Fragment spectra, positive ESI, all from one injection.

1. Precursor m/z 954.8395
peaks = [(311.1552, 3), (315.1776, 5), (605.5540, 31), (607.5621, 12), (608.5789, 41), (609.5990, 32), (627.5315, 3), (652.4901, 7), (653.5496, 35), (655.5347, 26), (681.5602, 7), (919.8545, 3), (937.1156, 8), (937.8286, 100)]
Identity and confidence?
Composition C61H112NO6+; not identified further. Likely class: Glycerolipids. A better scan would help confirm this. Estimated probability 0.98. Eluted at 71.9 min.
Peak formulas, by exact mass: 653.5496 = C43H73O4+; 609.5990 = C43H77O+; 608.5789 = C42H74NO+; 605.5540 = C42H71NO+•

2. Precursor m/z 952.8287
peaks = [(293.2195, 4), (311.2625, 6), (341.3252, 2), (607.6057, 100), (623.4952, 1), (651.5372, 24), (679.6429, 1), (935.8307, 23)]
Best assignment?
Ion formula probably C61H110NO6+. Estimated probability 0.86. Eluted at 71.9 min.
Peak formulas, by exact mass: 935.8307 = C61H109NO5+•; 651.5372 = C43H71O4+; 607.6057 = C43H77N+•

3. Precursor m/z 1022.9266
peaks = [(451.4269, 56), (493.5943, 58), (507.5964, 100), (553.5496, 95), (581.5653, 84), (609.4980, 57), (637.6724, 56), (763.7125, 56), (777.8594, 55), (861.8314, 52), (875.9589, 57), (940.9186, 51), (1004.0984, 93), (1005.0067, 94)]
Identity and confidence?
Ion formula probably C63H124NO8+. A better scan would help confirm this. Eluted at 71.9 min.

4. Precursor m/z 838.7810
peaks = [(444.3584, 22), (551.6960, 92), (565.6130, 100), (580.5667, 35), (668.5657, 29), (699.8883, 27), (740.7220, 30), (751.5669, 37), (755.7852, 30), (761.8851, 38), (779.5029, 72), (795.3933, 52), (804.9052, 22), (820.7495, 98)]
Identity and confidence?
Ion formula probably C52H104NO6+. Eluted at 71.8 min.

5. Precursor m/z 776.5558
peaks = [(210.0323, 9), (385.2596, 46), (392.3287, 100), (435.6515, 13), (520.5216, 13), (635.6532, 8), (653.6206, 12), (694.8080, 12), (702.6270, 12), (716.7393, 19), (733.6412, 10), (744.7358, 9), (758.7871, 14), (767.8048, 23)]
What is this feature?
Likely the lipid PE 40:5 (C45H80NO8P, [M+H-H2O]+). Eluted at 72.0 min.

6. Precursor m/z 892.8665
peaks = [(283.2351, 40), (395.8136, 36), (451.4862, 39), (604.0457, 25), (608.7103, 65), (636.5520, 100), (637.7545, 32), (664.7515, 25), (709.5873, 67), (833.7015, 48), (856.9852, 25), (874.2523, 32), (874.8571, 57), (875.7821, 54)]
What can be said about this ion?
Ion formula probably C57H114NO5+. Eluted at 72.0 min.

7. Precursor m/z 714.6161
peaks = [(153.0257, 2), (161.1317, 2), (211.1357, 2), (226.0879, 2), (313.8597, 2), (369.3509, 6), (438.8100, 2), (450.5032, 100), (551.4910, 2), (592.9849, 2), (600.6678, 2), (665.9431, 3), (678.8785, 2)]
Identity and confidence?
Ion formula probably C49H80NO2+. Estimated probability 0.72. Eluted at 72.0 min.
Peak formulas, by exact mass: 450.5032 = C31H64N+; 369.3509 = C27H45+

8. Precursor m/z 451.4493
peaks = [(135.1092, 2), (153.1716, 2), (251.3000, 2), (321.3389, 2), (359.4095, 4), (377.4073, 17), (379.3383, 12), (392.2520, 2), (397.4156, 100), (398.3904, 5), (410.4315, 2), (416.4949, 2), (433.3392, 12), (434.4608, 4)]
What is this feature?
Ion formula probably C30H59O2+. A better scan would help confirm this. Eluted at 71.8 min.

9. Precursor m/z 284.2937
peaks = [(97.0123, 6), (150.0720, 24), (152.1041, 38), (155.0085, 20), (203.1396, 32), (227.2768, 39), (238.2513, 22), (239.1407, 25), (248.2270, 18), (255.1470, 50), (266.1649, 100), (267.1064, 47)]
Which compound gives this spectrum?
Ion formula probably C18H38NO+. Much of the strong signal is not assigned to this ion. Eluted at 71.6 min.

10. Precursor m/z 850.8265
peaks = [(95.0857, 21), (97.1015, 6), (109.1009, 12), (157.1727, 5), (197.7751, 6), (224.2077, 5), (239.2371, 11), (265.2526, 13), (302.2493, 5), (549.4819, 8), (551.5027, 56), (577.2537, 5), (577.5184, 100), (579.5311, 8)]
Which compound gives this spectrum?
By mass alone: 109.1009 C8H13+, 97.1015 C7H13+, 95.0857 C7H11+. Eluted at 71.8 min.

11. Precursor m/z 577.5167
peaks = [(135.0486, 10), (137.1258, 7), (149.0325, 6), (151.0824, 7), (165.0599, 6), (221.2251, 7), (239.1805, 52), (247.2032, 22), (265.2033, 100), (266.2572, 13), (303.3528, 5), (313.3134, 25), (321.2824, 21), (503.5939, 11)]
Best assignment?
Composition C37H69O4+; not identified further. A better scan would help confirm this. Eluted at 71.5 min.

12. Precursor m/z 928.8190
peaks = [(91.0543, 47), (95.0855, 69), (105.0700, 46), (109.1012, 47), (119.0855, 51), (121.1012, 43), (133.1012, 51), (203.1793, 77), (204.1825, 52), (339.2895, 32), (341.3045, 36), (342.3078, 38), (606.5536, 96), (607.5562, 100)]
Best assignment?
Ion formula probably C59H108NO6+. The selected precursor is its M+2 isotope peak. Estimated probability 0.66. Eluted at 71.5 min.

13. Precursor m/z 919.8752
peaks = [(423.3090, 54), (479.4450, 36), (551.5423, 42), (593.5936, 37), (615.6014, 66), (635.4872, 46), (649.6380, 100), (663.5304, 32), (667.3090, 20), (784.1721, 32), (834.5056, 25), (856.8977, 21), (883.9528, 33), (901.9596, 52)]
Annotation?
Ion formula probably C58H115N2O5+. A better scan would help confirm this. Eluted at 71.8 min.

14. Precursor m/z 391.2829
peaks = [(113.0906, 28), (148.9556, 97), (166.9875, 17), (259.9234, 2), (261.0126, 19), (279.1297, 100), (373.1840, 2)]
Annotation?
Ion formula probably C24H39O4+. A better scan would help confirm this. Much of the strong signal is not assigned to this ion. Eluted at 71.9 min.

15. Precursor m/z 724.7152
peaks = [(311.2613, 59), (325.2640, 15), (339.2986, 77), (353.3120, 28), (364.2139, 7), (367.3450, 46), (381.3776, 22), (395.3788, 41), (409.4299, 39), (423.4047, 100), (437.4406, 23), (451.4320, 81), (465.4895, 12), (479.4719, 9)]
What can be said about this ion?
Ion formula probably C46H94NO4+. Eluted at 72.0 min.

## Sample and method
Source: Mus musculus
Acquired on: LTQ Orbitrap Velos
Material: brain cortex
Strain: C57BL/6J
Treatment: West Nile virus E218A mutant
Time: 6 days
Extract: MPLEx chloroform/methanol, lipid phase
Method: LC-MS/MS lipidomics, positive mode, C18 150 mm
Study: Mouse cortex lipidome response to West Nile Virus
